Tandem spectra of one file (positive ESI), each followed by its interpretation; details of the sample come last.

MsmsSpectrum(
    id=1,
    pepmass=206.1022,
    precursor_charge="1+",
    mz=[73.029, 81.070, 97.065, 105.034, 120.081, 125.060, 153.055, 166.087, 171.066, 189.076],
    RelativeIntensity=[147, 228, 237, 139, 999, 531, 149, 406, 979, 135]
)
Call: Losses from the precursor: NH3 to 189.076, H2O + NH3 to 171.066. C8H16NO5+; most likely C8H12O5 as [M+NH4]+. No structure assigned. It comes off at 35 s.

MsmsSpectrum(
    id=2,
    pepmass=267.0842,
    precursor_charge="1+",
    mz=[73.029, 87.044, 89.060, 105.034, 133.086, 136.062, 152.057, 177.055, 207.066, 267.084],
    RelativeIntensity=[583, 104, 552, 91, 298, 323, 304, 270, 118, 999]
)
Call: Ion formula probably C11H16NaO6+. This scan alone may not settle the call. It comes off at 30 s.

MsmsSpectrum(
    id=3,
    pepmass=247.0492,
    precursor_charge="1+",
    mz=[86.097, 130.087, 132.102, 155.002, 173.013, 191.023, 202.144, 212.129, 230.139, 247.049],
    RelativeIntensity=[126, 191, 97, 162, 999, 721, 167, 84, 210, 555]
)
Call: Likely metal adduct ion. It comes off at 30 s.

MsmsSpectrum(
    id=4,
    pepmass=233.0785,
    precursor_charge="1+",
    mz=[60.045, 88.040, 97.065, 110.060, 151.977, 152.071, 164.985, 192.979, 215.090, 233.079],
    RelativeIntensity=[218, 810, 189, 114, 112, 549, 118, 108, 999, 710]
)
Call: Ion formula probably C11H14NaO4+. This ion alone may not settle the call. Some main peaks are unassigned, so the spectrum may be mixed. It comes off at 34 s.

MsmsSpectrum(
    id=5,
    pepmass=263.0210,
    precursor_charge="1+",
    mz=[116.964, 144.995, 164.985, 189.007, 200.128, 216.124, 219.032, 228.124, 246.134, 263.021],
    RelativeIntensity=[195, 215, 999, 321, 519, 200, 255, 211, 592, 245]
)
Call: Losses from the precursor: CO2 to 219.032, C6H10O4 to 116.964. It comes off at 30 s.

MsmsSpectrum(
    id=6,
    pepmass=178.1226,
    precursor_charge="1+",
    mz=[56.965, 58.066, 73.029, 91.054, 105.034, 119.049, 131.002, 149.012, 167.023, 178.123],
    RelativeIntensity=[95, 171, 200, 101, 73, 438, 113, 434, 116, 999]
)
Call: Losses from the precursor: C3H9N to 119.049. The ion is C11H16NO+. This scan alone may not settle the call. It comes off at 28 s.

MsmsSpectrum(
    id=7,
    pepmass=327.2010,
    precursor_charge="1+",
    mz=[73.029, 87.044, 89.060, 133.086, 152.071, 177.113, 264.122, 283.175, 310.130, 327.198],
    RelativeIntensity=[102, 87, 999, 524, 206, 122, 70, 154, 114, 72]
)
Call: [M+H]+ of C14H30O8; probably heptaethylene glycol, OCCOCCOCCOCCOCCOCCOCCO or a near isomer. It comes off at 28 s.
Structure candidates for C14H30O8 [M+H]+, most likely first: heptaethylene glycol, OCCOCCOCCOCCOCCOCCOCCO, p=38% | something else, p=62%

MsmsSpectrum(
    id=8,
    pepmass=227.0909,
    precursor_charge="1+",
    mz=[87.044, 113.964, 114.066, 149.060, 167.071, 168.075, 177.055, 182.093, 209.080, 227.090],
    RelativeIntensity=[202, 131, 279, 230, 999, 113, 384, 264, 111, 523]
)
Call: Losses from the precursor: H2O to 209.080, C2H4O2 to 167.071. Small ions: 87.044 C4H7O2+. Ranked ion formulas (unconfirmed): C11H15O5+ 0.90. The first would be C11H14O5 as [M+H]+. It comes off at 30 s.

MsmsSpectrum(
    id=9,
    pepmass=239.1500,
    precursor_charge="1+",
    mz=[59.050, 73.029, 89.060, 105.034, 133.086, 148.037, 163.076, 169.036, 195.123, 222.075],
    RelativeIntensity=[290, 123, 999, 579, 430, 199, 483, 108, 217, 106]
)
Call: [M+H]+ of C10H22O6; probably pentaethylene glycol, OCCOCCOCCOCCOCCO or a near isomer. It comes off at 29 s.
Structure candidates for C10H22O6 [M+H]+, most likely first: pentaethylene glycol, OCCOCCOCCOCCOCCO, p=44% | something else, p=56%

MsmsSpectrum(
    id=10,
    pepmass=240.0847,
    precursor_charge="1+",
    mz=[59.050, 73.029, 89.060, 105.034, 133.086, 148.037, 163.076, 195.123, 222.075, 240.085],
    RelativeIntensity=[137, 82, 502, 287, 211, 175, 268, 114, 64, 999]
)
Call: Losses from the precursor: H2O to 222.075. C9H15NNaO5+; most likely C9H15NO5 as [M+Na]+. No structure assigned. This ion alone may not settle the call. It comes off at 29 s.

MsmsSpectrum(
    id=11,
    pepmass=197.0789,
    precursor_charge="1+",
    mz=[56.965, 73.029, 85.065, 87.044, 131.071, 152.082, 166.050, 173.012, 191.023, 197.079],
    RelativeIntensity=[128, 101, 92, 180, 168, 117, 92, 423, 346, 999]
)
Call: Ion formula probably C8H14NaO4+. This scan alone may not settle the call. It comes off at 31 s.

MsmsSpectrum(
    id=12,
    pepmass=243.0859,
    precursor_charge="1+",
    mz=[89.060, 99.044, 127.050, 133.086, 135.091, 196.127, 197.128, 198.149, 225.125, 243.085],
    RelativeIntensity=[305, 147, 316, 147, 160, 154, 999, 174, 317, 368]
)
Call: Small ions: 133.086 C6H13O3+, 127.050 C5H7N2O2+, 89.060 C4H9O2+. It comes off at 36 s.

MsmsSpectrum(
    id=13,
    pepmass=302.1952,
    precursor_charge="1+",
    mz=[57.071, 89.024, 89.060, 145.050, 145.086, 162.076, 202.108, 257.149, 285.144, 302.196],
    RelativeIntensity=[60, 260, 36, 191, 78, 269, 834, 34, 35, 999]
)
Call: [M+H]+ of C15H27NO5; best candidate, uncertain: CC1(C)CC(OC(=O)CCC(=O)O)CC(C)(C)N1CCO. This scan alone may not settle the call. It comes off at 34 s.
Structure candidates for C15H27NO5 [M+H]+, most likely first: CC1(C)CC(OC(=O)CCC(=O)O)CC(C)(C)N1CCO, p=60% | something else, p=40%

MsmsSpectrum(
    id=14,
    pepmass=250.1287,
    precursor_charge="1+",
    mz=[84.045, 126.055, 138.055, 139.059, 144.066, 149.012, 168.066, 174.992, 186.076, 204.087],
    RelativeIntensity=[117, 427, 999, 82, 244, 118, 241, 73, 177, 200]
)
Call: Losses from the precursor: C2H6O to 204.087. [M+H]+ of C10H19NO6; best candidate, uncertain: CCOC1OC(CO)C(O)C(O)C1NC(C)=O. Likely class: Organooxygen compounds. It comes off at 25 s.
Structure candidates for C10H19NO6 [M+H]+, most likely first: CCOC1OC(CO)C(O)C(O)C1NC(C)=O, p=57% | something else, p=43%

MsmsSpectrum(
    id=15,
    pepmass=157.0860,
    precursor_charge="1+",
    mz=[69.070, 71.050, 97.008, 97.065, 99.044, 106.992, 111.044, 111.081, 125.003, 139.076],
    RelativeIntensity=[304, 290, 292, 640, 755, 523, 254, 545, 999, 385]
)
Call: Losses from the precursor: H2O to 139.076, CH2O2 to 111.081, C2H6O to 111.044, C2H4O2 to 97.065. C8H13O3+; most likely C8H12O3 as [M+H]+. No structure assigned. It comes off at 35 s.

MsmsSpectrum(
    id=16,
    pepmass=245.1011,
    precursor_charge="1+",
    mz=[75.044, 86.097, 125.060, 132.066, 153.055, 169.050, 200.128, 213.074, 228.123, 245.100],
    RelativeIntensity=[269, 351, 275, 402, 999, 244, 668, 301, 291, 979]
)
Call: Losses from the precursor: CH4O to 213.074. Small ions: 125.060 C7H9O2+, 86.097 C5H12N+, 75.044 C3H7O2+. It comes off at 28 s.

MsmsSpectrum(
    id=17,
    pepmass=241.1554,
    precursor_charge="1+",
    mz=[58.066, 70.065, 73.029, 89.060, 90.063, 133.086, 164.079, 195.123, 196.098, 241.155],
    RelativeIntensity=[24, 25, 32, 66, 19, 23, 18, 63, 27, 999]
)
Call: Losses from the precursor: C2H7N to 196.098. C12H21N2O3+; most likely C12H17NO3 as [M+NH4]+. No structure assigned. It comes off at 26 s.

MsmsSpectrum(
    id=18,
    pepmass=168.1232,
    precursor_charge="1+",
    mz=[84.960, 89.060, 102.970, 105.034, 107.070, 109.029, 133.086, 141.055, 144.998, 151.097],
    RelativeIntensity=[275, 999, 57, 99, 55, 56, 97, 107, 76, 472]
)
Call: Losses from the precursor: NH3 to 151.097. [M+NH4]+ of C6H14O4; best candidate, uncertain: Triethylene glycol, OCCOCCOCCO. It comes off at 27 s.
Structure candidates for C6H14O4 [M+NH4]+, most likely first: Triethylene glycol, OCCOCCOCCO, p=69% | something else, p=31%

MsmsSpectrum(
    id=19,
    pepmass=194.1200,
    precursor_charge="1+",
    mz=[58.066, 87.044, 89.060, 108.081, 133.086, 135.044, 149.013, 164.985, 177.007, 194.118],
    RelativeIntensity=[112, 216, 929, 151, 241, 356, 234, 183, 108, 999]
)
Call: C11H16NO2+; most likely C11H15NO2 as [M+H]+. No structure assigned. It comes off at 31 s.

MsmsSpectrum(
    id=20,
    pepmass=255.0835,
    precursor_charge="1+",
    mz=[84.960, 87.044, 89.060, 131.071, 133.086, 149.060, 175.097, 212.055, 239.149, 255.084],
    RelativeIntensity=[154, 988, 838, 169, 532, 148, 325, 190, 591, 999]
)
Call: Small ions: 89.060 C4H9O2+, 87.044 C4H7O2+. It comes off at 34 s.

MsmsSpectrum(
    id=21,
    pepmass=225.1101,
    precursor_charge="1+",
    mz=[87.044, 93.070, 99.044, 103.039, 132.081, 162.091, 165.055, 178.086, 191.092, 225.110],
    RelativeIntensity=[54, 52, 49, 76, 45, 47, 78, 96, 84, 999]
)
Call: Small ions: 132.081 C9H10N+, 103.039 C4H7O3+, 87.044 C4H7O2+. It comes off at 33 s.

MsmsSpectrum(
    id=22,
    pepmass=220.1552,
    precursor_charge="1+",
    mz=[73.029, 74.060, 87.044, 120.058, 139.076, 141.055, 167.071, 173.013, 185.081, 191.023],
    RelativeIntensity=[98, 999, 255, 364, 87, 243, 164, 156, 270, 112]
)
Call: Ion formula probably C10H22NO4+. It comes off at 32 s.

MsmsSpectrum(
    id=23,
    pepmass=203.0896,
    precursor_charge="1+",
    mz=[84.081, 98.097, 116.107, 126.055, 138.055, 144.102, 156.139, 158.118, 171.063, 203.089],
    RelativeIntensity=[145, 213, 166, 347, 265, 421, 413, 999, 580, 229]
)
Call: Losses from the precursor: CH4O to 171.063. Small ions: 98.097 C6H12N+, 84.081 C5H10N+. It comes off at 31 s.

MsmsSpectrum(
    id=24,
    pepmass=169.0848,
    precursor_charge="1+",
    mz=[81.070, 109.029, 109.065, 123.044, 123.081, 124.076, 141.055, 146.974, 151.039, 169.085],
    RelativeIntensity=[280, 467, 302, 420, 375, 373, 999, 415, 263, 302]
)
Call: Losses from the precursor: CH2O2 to 123.081, C2H4O2 to 109.065. Small ions: 81.070 C6H9+. It comes off at 36 s.

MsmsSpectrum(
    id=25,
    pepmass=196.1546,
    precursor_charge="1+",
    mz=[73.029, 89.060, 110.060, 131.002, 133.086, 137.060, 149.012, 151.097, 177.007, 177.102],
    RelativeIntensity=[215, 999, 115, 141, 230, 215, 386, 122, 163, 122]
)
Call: Losses from the precursor: C2H7N to 151.097. [M+NH4]+ of C8H18O4; best candidate, uncertain: 2-[2-(2-Ethoxyethoxy)ethoxy]ethanol, CCOCCOCCOCCO. It comes off at 26 s.
Structure candidates for C8H18O4 [M+NH4]+, most likely first: 2-[2-(2-Ethoxyethoxy)ethoxy]ethanol, CCOCCOCCOCCO, p=52% | something else, p=48%

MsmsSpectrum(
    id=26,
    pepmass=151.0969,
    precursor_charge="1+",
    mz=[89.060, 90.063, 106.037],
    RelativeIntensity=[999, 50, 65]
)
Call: C6H15O4+; most likely C6H14O4 as [M+H]+. No structure assigned. This scan alone may not settle the call. It comes off at 27 s.
Structure candidates for C6H14O4 [M+H]+, most likely first: Triethylene glycol, OCCOCCOCCO, p=42% | 1-[2-(2-hydroxyethoxy)ethoxy]ethanol, CC(O)OCCOCCO, p=3% | something else, p=55%

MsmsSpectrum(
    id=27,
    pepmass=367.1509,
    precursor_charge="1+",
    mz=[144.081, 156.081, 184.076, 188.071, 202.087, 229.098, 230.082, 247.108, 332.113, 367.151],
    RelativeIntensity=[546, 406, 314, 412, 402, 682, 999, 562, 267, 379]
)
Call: Losses from the precursor: H2O + NH3 to 332.113. Small ions: 156.081 C11H10N+, 144.081 C10H10N+. Ranked ion formulas (unconfirmed): C17H23N2O7+ 0.76. The first would be C17H22N2O7 as [M+H]+. It comes off at 31 s.

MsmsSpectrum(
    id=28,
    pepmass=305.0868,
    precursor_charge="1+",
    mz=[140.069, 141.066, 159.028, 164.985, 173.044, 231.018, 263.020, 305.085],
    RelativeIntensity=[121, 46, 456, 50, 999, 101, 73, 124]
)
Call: Losses from the precursor: C5H8O4 to 173.044, C6H10O4 to 159.028. C11H14N4NaO5+; most likely C11H14N4O5 as [M+Na]+. No structure assigned. It comes off at 32 s.
Structure candidates for C11H14N4O5 [M+Na]+, most likely first: 1-Methylinosine, Cn1cnc2c(ncn2C2OC(CO)C(O)C2O)c1=O, p=7% | 6-O-methylinosine, COc1ncnc2c1ncn2C1OC(CO)C(O)C1O, p=3% | something else, p=90%

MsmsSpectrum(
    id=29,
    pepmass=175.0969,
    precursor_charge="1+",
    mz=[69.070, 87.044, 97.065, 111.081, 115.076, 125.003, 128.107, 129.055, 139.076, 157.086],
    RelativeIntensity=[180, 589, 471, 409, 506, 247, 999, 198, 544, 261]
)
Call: Losses from the precursor: H2O to 157.086, 2 H2O to 139.076, C2H4O2 to 115.076, CH2O2 + H2O to 111.081. C8H15O4+; most likely C8H14O4 as [M+H]+. No structure assigned. It comes off at 31 s.

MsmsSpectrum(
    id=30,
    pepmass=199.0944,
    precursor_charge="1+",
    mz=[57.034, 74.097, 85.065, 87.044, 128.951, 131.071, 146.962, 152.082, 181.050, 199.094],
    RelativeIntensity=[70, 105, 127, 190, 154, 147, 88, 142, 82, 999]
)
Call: Ion formula probably C8H16NaO4+. It comes off at 29 s.

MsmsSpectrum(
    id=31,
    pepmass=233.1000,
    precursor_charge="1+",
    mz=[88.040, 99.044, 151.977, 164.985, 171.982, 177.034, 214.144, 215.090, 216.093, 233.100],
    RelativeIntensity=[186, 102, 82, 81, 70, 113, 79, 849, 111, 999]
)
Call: Losses from the precursor: H2O to 215.090. C8H18NaO6+; most likely C8H18O6 as [M+Na]+. No structure assigned. This scan alone may not settle the call. It comes off at 32 s.

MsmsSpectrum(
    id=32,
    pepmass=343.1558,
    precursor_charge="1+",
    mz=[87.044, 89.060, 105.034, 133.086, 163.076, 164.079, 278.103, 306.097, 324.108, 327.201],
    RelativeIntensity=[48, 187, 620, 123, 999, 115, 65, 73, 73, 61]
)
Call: [M+H]+ of C20H22O5; best candidate, uncertain: Di(propylene glycol) dibenzoate, CC(COCC(C)OC(=O)c1ccccc1)OC(=O)c1ccccc1. It comes off at 35 s.
Structure candidates for C20H22O5 [M+H]+, most likely first: Di(propylene glycol) dibenzoate, CC(COCC(C)OC(=O)c1ccccc1)OC(=O)c1ccccc1, p=59% | 2-(2-benzoyloxypropoxy)propyl benzoate, CC(COC(=O)c1ccccc1)OCC(C)OC(=O)c1ccccc1, p=11% | 3-(3-benzoyloxypropoxy)propyl benzoate, O=C(OCCCOCCCOC(=O)c1ccccc1)c1ccccc1, p=10% | 2-(1-benzoyloxypropan-2-yloxy)propyl benzoate, CC(COC(=O)c1ccccc1)OC(C)COC(=O)c1ccccc1, p=9% | something else, p=11%

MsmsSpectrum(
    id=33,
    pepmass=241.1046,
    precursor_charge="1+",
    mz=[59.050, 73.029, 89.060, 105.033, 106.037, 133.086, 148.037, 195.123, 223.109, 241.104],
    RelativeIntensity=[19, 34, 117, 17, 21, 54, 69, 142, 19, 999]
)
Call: Ion formula probably C10H18NaO5+. This ion alone may not settle the call. It comes off at 33 s.

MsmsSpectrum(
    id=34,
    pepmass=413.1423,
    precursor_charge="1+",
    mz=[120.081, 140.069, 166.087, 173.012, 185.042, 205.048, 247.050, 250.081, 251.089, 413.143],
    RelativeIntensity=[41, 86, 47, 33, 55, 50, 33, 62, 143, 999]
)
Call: Losses from the precursor: C6H10O5 to 251.089. Small ions: 120.081 C8H10N+. It comes off at 33 s.

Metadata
Sample origin: Homo sapiens
MS platform: Q Exactive
Study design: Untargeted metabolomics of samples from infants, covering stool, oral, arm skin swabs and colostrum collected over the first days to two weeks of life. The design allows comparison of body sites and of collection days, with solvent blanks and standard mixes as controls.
Material: feces
Method: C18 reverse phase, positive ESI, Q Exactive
Time: day 1
Extract: ethanol-water (9:1)
Repository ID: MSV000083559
